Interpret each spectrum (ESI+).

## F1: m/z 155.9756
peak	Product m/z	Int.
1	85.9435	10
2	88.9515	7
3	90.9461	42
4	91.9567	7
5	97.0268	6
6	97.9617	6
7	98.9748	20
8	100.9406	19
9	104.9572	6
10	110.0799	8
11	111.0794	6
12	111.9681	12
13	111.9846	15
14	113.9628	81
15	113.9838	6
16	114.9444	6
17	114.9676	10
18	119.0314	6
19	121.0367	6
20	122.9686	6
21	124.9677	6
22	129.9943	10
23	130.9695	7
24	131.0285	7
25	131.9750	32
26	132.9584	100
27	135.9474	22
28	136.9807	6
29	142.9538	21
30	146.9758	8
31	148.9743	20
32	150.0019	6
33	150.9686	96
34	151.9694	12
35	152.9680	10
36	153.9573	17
Reads as inorganic or metal-containing ion. Estimated probability 0.80. Elutes at 898 s.

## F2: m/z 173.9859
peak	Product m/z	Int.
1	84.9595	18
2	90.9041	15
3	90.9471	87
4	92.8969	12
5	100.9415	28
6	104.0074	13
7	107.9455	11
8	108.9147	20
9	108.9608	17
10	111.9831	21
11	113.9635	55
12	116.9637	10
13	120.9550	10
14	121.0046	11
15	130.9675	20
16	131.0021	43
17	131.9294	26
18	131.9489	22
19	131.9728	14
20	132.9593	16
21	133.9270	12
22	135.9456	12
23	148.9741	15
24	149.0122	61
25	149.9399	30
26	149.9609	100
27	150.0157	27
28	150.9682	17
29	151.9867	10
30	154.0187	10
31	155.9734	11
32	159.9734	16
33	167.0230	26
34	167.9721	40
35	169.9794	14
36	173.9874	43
Reads as inorganic or metal-containing ion. A better scan would help confirm this. Estimated probability 0.78. Elutes at 899 s.

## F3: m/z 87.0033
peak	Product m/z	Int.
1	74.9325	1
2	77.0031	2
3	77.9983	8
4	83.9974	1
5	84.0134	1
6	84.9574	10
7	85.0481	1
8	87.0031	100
Reads as inorganic or metal-containing ion. Estimated probability 0.80. Elutes at 897 s.

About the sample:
Acquired on: maXis
Sample metadata: run type: blank
Data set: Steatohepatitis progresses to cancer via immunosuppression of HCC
Tags: HCC, NAFLD, NASH
MassIVE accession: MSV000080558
